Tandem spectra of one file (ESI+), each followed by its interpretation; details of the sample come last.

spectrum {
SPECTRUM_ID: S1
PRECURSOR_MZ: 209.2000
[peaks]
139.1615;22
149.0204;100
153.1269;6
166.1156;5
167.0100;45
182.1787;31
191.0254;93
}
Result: Best ion formula, uncertain: C13H25N2+. This scan alone may not settle the call. Some main peaks are unassigned, so the spectrum may be mixed. It comes off at 29.5 min.

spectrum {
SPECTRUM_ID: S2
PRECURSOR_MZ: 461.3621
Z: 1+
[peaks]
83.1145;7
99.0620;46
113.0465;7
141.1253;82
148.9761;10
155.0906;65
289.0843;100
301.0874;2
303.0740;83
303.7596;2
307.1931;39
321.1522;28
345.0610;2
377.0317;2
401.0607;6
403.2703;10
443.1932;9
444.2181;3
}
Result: Best ion formula, uncertain: C29H49O4+. This ion alone may not settle the call. Some main peaks are unassigned, so the spectrum may be mixed. It comes off at 29.9 min.

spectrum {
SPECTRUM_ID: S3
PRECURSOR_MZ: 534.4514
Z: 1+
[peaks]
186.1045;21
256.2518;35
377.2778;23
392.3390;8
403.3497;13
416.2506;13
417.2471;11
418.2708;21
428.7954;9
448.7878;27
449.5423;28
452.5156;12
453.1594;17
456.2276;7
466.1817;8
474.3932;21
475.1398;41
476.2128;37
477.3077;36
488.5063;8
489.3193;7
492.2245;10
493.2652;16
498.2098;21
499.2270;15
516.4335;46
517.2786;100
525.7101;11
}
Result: Best ion formula, uncertain: C33H60NO4+. This scan alone may not settle the call. It comes off at 30.5 min.

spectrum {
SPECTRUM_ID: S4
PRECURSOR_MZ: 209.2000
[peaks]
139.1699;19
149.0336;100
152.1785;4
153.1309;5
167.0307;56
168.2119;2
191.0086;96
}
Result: Best ion formula, uncertain: C13H25N2+. This scan alone may not settle the call. Some main peaks are unassigned, so the spectrum may be mixed. It comes off at 29.9 min.

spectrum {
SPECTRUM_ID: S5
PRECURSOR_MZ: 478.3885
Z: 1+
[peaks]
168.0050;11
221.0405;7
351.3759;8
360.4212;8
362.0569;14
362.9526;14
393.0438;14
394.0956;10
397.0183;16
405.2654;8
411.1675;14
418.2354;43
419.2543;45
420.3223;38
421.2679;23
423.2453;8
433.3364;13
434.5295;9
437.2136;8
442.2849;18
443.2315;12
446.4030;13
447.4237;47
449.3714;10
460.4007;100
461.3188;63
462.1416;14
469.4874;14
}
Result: Best ion formula, uncertain: C29H52NO4+. This scan alone may not settle the call. Some main peaks are unassigned, so the spectrum may be mixed. It comes off at 29.8 min.

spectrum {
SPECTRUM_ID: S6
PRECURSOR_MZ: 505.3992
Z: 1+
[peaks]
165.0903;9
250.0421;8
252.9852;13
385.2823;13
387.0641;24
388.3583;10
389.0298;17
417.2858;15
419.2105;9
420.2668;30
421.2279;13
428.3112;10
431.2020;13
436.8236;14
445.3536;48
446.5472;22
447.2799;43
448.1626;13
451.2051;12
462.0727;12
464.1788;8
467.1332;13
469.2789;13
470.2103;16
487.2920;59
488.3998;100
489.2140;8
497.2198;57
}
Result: Best ion formula, uncertain: C30H53N2O4+. This scan alone may not settle the call. It comes off at 29.2 min.

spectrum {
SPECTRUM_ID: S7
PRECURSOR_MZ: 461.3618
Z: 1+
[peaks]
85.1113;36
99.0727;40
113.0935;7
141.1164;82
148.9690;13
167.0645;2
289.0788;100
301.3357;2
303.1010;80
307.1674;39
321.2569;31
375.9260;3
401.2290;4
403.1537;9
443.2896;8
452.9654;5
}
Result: Best ion formula, uncertain: C29H49O4+. This ion alone may not settle the call. Some main peaks are unassigned, so the spectrum may be mixed. It comes off at 29.4 min.

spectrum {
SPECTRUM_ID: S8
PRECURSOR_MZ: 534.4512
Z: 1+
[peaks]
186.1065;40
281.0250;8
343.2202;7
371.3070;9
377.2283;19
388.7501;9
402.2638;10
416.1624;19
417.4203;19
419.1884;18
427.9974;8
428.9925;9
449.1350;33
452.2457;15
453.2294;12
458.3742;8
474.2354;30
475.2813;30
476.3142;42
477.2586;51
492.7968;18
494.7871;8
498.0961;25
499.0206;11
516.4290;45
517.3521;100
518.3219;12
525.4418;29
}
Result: Best ion formula, uncertain: C33H60NO4+. This scan alone may not settle the call. Some main peaks are unassigned, so the spectrum may be mixed. It comes off at 29.4 min.

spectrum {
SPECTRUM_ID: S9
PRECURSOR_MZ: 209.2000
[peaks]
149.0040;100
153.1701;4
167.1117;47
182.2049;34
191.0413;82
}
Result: Reads as siloxane background ion. This scan alone may not settle the call. It comes off at 30.3 min.

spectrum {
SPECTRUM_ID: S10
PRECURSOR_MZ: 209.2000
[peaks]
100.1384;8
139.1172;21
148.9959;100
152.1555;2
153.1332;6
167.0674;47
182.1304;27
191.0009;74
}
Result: Best ion formula, uncertain: C13H25N2+. This scan alone may not settle the call. Some main peaks are unassigned, so the spectrum may be mixed. It comes off at 29.3 min.

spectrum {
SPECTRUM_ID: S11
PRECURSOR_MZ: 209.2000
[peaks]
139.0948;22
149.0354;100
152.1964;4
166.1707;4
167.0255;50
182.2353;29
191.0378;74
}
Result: Best ion formula, uncertain: C13H25N2+. This scan alone may not settle the call. Some main peaks are unassigned, so the spectrum may be mixed. It comes off at 29.2 min.

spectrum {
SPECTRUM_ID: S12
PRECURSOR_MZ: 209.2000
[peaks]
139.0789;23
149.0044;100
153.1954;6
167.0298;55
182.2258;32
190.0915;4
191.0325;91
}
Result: Reads as siloxane background ion. This scan alone may not settle the call. It comes off at 30.4 min.

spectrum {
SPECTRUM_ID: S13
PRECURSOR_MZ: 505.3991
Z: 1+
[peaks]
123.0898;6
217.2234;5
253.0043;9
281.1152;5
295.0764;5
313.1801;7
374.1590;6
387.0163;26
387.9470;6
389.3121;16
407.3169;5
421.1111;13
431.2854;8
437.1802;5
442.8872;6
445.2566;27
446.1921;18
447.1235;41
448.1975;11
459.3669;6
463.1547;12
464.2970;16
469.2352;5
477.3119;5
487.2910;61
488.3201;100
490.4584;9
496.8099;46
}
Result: Best ion formula, uncertain: C30H53N2O4+. This scan alone may not settle the call. Some main peaks are unassigned, so the spectrum may be mixed. It comes off at 30.0 min.

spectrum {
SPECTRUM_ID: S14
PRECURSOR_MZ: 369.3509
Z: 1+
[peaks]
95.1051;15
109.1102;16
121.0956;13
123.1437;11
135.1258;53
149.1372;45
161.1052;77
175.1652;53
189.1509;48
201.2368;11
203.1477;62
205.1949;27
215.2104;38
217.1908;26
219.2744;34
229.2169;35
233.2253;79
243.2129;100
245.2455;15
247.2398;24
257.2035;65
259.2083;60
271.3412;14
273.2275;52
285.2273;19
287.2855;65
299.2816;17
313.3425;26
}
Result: Ion formula C27H45+; adduct and structure open. This scan alone may not settle the call. Some main peaks are unassigned, so the spectrum may be mixed. It comes off at 29.1 min.

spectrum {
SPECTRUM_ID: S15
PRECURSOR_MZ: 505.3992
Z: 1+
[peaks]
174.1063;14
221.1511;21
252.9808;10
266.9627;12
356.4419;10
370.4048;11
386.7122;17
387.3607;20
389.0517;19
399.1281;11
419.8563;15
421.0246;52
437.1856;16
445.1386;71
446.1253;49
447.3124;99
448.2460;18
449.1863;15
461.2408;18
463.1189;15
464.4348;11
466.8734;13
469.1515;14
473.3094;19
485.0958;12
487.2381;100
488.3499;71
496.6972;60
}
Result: Best ion formula, uncertain: C30H53N2O4+. This scan alone may not settle the call. Some main peaks are unassigned, so the spectrum may be mixed. It comes off at 29.8 min.

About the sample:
MS platform: LTQ Velos ETD
Study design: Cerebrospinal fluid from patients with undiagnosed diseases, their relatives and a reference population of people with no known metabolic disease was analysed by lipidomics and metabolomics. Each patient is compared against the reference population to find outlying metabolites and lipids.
Method: LC-MS/MS lipidomics, positive mode
Run type: pooled QC
Study: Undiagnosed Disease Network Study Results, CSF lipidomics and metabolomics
